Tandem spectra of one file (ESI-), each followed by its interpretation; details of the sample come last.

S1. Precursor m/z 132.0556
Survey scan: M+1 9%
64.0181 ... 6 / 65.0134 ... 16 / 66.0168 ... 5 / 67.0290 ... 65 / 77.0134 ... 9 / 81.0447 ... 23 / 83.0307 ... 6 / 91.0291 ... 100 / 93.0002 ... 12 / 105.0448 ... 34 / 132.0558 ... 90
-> Losses from the precursor: HCN to 105.0448. Small ions: 105.0448 C6H5N2-, 91.0291 C5H3N2-, 64.0181 C4H2N-. No confident formula. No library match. It comes off at 1.8 min. Collision energy 35.

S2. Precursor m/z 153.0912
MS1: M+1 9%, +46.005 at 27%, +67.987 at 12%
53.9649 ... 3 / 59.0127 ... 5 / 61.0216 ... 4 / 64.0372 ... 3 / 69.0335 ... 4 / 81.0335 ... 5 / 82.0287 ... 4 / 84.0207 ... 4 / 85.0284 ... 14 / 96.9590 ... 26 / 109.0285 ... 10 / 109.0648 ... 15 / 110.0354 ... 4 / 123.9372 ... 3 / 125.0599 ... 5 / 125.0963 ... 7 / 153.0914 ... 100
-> Losses from the precursor: CO to 125.0963, C2H4 to 125.0599, C5H8 to 85.0284. Small ions: 125.0963 C8H13O-, 125.0599 C7H9O2-, 109.0648 C7H9O-, 109.0285 C6H5O2-, 85.0284 C4H5O2-, 82.0287 C4H4NO-, 81.0335 C5H5O-, 59.0127 C2H3O2-. No confident formula. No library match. It comes off at 1.8 min. Collision energy 35.

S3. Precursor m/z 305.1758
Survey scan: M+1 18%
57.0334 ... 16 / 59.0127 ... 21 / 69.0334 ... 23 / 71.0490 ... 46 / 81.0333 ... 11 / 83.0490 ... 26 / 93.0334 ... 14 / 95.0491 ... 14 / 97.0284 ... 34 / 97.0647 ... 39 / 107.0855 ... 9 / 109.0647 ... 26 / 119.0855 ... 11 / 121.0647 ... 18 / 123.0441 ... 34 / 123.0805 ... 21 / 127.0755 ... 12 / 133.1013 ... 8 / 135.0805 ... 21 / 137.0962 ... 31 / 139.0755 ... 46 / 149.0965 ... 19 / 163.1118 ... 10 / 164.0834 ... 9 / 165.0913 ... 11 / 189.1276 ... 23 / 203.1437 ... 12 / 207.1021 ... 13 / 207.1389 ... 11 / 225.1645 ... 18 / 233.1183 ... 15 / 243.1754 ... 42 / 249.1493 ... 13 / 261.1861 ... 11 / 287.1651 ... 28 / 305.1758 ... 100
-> Small ions: 163.1118 C11H15O-, 139.0755 C8H11O2-, 137.0962 C9H13O-, 135.0805 C9H11O-, 133.1013 C10H13-, 127.0755 C7H11O2-, 123.0805 C8H11O-, 123.0441 C7H7O2-, 121.0647 C8H9O-, 119.0855 C9H11-, 109.0647 C7H9O-, 107.0855 C8H11-, 97.0647 C6H9O-, 97.0284 C5H5O2-, 95.0491 C6H7O-, 93.0334 C6H5O-, 59.0127 C2H3O2-. Possible markers: 93.0334 (phenolate). No confident formula. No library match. It comes off at 1.8 min. Collision energy 35.

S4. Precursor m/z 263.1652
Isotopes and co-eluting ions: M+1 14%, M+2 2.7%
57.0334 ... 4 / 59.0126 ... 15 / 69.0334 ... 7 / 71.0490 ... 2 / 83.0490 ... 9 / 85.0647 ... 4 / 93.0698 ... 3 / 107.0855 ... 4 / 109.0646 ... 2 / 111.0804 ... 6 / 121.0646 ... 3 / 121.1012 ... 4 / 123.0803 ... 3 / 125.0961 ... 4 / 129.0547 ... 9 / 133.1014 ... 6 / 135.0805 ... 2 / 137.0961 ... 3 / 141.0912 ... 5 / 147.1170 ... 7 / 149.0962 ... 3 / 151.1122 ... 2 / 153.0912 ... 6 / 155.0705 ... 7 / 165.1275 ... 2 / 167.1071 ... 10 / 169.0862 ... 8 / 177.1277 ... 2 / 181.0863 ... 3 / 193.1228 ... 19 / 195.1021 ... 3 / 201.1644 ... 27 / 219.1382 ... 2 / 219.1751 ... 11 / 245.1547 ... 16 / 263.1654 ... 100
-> Small ions: 165.1275 C11H17O-, 155.0705 C8H11O3-, 153.0912 C9H13O2-, 149.0962 C10H13O-, 147.1170 C11H15-, 141.0912 C8H13O2-, 137.0961 C9H13O-, 135.0805 C9H11O-, 133.1014 C10H13-, 129.0547 C6H9O3-, 125.0961 C8H13O-, 123.0803 C8H11O-, 121.1012 C9H13-, 121.0646 C8H9O-, 111.0804 C7H11O-, 109.0646 C7H9O-, 107.0855 C8H11-, 93.0698 C7H9-, 59.0126 C2H3O2-, 57.0334 C3H5O-. No confident formula. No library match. It comes off at 1.8 min. Collision energy 35.

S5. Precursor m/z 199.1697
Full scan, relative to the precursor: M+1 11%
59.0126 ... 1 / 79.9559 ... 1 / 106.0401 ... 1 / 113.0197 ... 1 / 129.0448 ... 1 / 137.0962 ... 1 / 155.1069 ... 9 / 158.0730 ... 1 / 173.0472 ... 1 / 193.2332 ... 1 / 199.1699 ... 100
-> Ion formula probably C12H23O2-. This scan alone may not settle the call. It comes off at 1.8 min. Collision energy 35.
Fragment ions: 199.1699 C12H23O2- (precursor) | 155.1069 C9H15O2- | 137.0962 C9H13O- | 59.0126 C2H3O2-

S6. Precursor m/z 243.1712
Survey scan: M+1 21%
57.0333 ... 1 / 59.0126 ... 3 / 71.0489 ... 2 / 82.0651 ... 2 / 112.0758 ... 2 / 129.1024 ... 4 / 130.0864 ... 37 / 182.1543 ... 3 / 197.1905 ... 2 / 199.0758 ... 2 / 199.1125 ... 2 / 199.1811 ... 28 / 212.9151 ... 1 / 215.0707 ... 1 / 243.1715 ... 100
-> Small ions: 130.0864 C6H12NO2-, 129.1024 C6H13N2O-, 112.0758 C6H10NO-, 82.0651 C5H8N-, 59.0126 C2H3O2-. No confident formula. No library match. It comes off at 1.9 min. Collision energy 35.

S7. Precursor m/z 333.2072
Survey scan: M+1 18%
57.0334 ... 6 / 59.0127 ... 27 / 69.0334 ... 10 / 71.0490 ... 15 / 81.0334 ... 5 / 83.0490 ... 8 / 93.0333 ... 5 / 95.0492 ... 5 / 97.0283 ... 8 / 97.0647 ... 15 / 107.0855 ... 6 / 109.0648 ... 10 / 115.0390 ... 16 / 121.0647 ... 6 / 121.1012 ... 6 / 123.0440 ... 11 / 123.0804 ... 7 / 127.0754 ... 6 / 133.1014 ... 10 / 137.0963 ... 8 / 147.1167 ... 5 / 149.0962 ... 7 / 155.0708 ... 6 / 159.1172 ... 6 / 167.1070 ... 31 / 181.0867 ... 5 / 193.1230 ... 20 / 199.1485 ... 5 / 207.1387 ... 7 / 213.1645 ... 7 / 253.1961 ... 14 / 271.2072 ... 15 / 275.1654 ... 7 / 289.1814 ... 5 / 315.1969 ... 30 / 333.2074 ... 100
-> Small ions: 149.0962 C10H13O-, 147.1167 C11H15-, 137.0963 C9H13O-, 133.1014 C10H13-, 127.0754 C7H11O2-, 123.0804 C8H11O-, 123.0440 C7H7O2-, 121.1012 C9H13-, 121.0647 C8H9O-, 115.0390 C5H7O3-, 109.0648 C7H9O-, 107.0855 C8H11-, 97.0647 C6H9O-, 97.0283 C5H5O2-, 95.0492 C6H7O-, 59.0127 C2H3O2-. No confident formula. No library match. It comes off at 1.9 min. Collision energy 35.

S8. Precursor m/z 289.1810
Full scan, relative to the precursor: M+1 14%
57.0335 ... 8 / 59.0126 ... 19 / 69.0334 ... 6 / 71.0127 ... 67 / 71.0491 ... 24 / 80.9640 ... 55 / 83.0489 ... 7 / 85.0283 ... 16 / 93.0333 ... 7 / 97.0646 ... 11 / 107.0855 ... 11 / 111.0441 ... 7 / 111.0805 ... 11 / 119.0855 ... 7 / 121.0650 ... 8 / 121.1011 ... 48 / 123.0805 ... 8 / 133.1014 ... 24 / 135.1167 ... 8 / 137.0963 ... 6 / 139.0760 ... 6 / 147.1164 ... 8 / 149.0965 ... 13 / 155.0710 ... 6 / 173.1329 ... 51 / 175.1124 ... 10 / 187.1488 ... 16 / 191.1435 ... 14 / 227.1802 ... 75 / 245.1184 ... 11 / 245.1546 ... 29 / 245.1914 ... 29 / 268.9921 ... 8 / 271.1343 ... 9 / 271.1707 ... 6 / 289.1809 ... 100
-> Small ions: 147.1164 C11H15-, 137.0963 C9H13O-, 135.1167 C10H15-, 133.1014 C10H13-, 123.0805 C8H11O-, 121.1011 C9H13-, 121.0650 C8H9O-, 119.0855 C9H11-, 111.0805 C7H11O-, 111.0441 C6H7O2-, 107.0855 C8H11-, 85.0283 C4H5O2-, 71.0127 C3H3O2-, 57.0335 C3H5O-. No confident formula. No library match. It comes off at 1.9 min. Collision energy 35.

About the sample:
MS platform: Q Exactive
Preparation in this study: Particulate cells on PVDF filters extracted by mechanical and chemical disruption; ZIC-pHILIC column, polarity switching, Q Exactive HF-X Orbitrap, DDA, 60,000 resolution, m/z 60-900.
Sample metadata: latitude and longitude as deposited: 48.15 N, 123.01 W; method: HILIC negative mode DDA; dose: 90 nM; time: 24 hours; material: marine particulate matter on filter; setting: Puget Sound seawater, 8 m depth, summer; treatment: 13C7,15N-labelled homarine
Project: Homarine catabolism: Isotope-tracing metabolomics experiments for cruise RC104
